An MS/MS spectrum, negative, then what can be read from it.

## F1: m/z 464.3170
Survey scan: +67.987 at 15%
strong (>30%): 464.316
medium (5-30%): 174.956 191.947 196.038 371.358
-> The ion is C23H47NO6P-. A better scan would help confirm this. Elutes at 216 s. Collision energy 25.

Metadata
Sample origin: Homo sapiens
Mass spectrometer: ABI Sciex 6600 TripleTOF
Study design: Untargeted metabolomics of wild-type and circLARP2-deficient (CRISPR knockout) PLC hepatocellular carcinoma cells. The study asks how loss of this circular RNA changes cellular metabolism and lipid content.
This injection: material: Cultured cells; genotype: circLARP2 knockout; strain: PLC/PRF/5 (PLC) hepatocellular carcinoma cell line; chromatography: HILIC; ACQUITY UPLC BEH Amide (100 x 2.1mm,1.7um)
Study: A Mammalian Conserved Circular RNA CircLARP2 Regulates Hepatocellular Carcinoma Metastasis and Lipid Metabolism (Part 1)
